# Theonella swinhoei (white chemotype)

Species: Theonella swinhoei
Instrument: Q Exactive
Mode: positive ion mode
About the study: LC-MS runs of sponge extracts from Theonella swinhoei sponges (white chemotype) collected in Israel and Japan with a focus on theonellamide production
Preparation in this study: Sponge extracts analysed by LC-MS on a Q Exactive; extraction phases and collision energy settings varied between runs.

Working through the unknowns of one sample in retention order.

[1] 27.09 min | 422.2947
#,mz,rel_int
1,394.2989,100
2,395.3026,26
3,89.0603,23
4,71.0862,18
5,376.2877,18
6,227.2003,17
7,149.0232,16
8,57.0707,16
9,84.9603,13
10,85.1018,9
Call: Small ions: 89.0603 C4H9O2+, 85.1018 C6H13+, 71.0862 C5H11+, 57.0707 C4H9+. Formula: undetermined. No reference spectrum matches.

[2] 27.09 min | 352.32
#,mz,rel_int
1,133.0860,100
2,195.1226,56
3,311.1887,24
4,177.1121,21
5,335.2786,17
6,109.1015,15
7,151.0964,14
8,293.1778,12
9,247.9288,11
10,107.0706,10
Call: Small ions: 109.1015 C8H13+, 107.0706 C4H11O3+. Formula: undetermined. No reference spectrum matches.

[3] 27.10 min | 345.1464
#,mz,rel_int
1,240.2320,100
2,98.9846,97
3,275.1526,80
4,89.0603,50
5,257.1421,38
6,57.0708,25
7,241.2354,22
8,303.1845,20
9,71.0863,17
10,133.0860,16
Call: Small ions: 89.0603 C4H9O2+, 71.0863 C5H11+. Formula: undetermined. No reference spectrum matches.

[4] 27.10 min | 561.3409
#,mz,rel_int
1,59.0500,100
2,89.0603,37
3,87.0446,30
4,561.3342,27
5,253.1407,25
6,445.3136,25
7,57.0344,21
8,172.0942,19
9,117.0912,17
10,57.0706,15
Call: Small ions: 117.0912 C6H13O2+, 89.0603 C4H9O2+, 87.0446 C4H7O2+, 59.0500 C3H7O+, 57.0706 C4H9+, 57.0344 C3H5O+. Formula: undetermined. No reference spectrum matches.

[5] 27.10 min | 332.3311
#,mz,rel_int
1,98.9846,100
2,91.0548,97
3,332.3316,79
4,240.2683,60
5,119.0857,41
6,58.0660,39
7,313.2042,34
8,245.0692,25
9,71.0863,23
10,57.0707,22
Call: Small ions: 119.0857 C9H11+, 91.0548 C7H7+, 71.0863 C5H11+, 58.0660 C3H8N+, 57.0707 C4H9+. Formula: undetermined. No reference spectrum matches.

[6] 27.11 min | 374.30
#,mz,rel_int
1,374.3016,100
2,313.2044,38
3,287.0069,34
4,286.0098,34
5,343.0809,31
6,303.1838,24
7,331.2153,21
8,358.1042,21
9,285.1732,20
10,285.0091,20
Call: Formula: undetermined. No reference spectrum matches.

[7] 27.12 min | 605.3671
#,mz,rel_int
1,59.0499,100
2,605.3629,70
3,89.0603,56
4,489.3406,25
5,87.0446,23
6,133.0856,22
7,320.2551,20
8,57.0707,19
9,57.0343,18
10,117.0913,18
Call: Small ions: 117.0913 C6H13O2+, 89.0603 C4H9O2+, 87.0446 C4H7O2+, 59.0499 C3H7O+, 57.0707 C4H9+, 57.0343 C3H5O+. Formula: undetermined. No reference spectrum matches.

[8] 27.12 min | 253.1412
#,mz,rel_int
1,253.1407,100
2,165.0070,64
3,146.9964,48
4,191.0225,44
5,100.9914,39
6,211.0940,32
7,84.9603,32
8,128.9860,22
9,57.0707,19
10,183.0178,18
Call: Small ions: 57.0707 C4H9+. Formula: undetermined. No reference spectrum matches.

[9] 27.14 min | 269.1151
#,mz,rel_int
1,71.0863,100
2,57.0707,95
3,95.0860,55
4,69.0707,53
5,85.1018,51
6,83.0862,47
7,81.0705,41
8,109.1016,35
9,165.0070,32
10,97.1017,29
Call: Small ions: 109.1016 C8H13+, 97.1017 C7H13+, 95.0860 C7H11+, 85.1018 C6H13+, 83.0862 C6H11+, 81.0705 C6H9+, 71.0863 C5H11+, 69.0707 C5H9+, 57.0707 C4H9+. Formula: undetermined. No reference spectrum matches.

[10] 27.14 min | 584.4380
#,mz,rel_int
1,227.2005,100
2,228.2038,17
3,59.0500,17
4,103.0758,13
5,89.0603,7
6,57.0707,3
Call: Small ions: 103.0758 C5H11O2+, 89.0603 C4H9O2+, 59.0500 C3H7O+. Formula: undetermined. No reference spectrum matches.

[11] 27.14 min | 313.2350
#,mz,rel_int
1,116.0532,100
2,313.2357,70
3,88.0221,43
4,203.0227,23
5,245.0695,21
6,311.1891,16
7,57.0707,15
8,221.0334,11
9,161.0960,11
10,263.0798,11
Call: Small ions: 57.0707 C4H9+. Formula: undetermined. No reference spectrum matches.

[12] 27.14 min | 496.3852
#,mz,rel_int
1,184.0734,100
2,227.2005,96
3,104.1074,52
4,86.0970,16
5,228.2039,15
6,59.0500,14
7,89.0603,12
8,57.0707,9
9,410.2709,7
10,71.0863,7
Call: Small ions: 104.1074 C5H14NO+, 89.0603 C4H9O2+, 86.0970 C5H12N+, 71.0863 C5H11+, 59.0500 C3H7O+, 57.0707 C4H9+. Formula: undetermined. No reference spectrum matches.

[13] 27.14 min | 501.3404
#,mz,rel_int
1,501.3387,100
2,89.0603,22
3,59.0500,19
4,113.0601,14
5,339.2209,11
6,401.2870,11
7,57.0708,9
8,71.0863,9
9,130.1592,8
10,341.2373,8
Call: Small ions: 130.1592 C8H20N+, 113.0601 C6H9O2+, 89.0603 C4H9O2+, 71.0863 C5H11+, 59.0500 C3H7O+. Formula: undetermined. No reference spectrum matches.

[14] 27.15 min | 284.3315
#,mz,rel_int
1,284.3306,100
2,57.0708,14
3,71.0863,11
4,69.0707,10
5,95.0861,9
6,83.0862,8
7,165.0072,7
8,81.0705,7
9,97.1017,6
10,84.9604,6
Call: Small ions: 83.0862 C6H11+, 81.0705 C6H9+, 71.0863 C5H11+, 69.0707 C5H9+. Formula: undetermined. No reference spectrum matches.

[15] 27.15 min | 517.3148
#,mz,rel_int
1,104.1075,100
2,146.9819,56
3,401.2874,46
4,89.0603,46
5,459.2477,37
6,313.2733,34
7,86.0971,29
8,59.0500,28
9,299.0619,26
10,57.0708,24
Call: Small ions: 104.1075 C5H14NO+, 89.0603 C4H9O2+, 86.0971 C5H12N+, 59.0500 C3H7O+. Formula: undetermined. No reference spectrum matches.

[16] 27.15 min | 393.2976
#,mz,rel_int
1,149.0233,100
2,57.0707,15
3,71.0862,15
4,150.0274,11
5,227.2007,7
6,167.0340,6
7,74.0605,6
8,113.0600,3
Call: Small ions: 74.0605 C3H8NO+, 71.0862 C5H11+. Formula: undetermined. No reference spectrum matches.

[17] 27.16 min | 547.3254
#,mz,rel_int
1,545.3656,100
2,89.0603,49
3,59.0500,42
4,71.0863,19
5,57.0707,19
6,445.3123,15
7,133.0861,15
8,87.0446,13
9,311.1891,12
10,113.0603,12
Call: Small ions: 133.0861 C6H13O3+, 113.0603 C6H9O2+, 89.0603 C4H9O2+, 87.0446 C4H7O2+, 71.0863 C5H11+, 59.0500 C3H7O+, 57.0707 C4H9+. Formula: undetermined. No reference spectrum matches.

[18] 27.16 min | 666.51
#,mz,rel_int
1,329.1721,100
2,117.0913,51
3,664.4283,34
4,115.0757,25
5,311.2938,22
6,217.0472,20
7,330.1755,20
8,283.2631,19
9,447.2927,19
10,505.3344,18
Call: Small ions: 117.0913 C6H13O2+, 115.0757 C6H11O2+. Formula: undetermined. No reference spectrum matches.

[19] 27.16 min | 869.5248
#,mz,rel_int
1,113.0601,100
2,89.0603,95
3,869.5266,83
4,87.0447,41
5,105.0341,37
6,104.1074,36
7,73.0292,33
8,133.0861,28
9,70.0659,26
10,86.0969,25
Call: Small ions: 133.0861 C6H13O3+, 113.0601 C6H9O2+, 104.1074 C5H14NO+, 89.0603 C4H9O2+, 87.0447 C4H7O2+, 86.0969 C5H12N+, 73.0292 C3H5O2+, 70.0659 C4H8N+. Formula: undetermined. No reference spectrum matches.

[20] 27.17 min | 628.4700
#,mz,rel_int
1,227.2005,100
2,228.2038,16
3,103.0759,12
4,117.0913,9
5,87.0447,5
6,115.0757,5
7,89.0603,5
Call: Small ions: 117.0913 C6H13O2+, 103.0759 C5H11O2+, 87.0447 C4H7O2+. Formula: undetermined. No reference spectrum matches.

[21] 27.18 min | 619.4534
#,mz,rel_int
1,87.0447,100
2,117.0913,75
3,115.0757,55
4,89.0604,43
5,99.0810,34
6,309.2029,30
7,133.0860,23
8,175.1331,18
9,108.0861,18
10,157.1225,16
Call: Small ions: 117.0913 C6H13O2+, 115.0757 C6H11O2+, 99.0810 C6H11O+, 89.0604 C4H9O2+, 87.0447 C4H7O2+. Formula: undetermined. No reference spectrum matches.

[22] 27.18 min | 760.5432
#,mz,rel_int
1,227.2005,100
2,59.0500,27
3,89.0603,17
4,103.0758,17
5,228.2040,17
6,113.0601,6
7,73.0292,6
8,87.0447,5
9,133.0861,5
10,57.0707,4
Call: Small ions: 113.0601 C6H9O2+, 103.0758 C5H11O2+, 89.0603 C4H9O2+, 73.0292 C3H5O2+, 59.0500 C3H7O+. Formula: undetermined. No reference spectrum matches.

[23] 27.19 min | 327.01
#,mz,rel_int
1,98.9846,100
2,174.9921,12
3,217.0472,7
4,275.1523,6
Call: Formula: undetermined. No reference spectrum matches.

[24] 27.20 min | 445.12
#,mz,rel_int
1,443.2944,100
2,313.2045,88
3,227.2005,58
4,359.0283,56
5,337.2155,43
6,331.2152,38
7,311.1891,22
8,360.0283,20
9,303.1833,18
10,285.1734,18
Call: Formula: undetermined. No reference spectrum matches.

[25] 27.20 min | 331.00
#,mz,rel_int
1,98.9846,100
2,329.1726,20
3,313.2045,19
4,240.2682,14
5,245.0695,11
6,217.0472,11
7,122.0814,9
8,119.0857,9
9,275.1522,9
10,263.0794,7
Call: Small ions: 122.0814 C4H12NO3+, 119.0857 C9H11+. Formula: undetermined. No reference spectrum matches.

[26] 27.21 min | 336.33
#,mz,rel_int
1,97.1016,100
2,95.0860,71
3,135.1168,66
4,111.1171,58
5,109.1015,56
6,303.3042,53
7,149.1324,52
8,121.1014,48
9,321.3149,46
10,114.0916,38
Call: Small ions: 135.1168 C10H15+, 121.1014 C9H13+, 114.0916 C6H12NO+, 111.1171 C8H15+, 109.1015 C8H13+, 97.1016 C7H13+, 95.0860 C7H11+. Formula: undetermined. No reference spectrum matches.

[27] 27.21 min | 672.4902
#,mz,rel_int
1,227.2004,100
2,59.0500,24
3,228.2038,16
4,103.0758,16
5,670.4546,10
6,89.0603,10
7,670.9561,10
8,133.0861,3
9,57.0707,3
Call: Small ions: 103.0758 C5H11O2+, 89.0603 C4H9O2+, 59.0500 C3H7O+. Formula: undetermined. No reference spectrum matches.

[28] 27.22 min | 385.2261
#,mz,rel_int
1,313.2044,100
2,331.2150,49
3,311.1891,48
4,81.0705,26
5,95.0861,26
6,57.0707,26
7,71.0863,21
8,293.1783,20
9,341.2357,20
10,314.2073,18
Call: Small ions: 95.0861 C7H11+, 81.0705 C6H9+, 71.0863 C5H11+, 57.0707 C4H9+. Formula: undetermined. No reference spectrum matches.

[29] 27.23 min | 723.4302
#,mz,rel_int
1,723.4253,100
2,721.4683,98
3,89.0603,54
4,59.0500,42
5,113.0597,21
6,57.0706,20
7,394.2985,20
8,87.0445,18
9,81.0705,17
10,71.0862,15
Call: Small ions: 89.0603 C4H9O2+, 87.0445 C4H7O2+, 81.0705 C6H9+, 71.0862 C5H11+, 59.0500 C3H7O+, 57.0706 C4H9+. Formula: undetermined. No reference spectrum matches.

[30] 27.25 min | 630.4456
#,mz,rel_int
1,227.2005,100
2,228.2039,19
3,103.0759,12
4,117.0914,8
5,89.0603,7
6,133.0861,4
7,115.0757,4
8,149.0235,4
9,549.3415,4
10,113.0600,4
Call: Small ions: 117.0914 C6H13O2+, 103.0759 C5H11O2+, 89.0603 C4H9O2+. Formula: undetermined. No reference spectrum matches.

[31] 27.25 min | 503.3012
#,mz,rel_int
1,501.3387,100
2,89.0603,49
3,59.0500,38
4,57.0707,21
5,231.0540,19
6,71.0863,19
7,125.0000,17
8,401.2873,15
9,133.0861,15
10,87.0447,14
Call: Small ions: 133.0861 C6H13O3+, 89.0603 C4H9O2+, 87.0447 C4H7O2+, 71.0863 C5H11+, 59.0500 C3H7O+, 57.0707 C4H9+. Formula: undetermined. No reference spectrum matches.

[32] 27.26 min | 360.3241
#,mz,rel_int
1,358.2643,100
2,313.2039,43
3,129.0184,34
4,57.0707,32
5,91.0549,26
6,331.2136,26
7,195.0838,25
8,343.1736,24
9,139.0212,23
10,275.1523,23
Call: Small ions: 91.0549 C7H7+, 57.0707 C4H9+. Formula: undetermined. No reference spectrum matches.

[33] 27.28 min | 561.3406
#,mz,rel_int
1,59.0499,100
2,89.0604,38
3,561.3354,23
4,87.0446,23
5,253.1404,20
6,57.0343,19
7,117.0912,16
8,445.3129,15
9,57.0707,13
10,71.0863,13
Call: Small ions: 117.0912 C6H13O2+, 89.0604 C4H9O2+, 87.0446 C4H7O2+, 71.0863 C5H11+, 59.0499 C3H7O+, 57.0707 C4H9+, 57.0343 C3H5O+. Formula: undetermined. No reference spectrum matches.

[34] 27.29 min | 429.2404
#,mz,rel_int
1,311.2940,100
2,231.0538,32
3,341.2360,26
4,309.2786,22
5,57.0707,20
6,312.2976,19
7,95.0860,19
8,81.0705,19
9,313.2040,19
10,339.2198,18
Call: Small ions: 95.0860 C7H11+, 81.0705 C6H9+, 57.0707 C4H9+. Formula: undetermined. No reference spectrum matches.
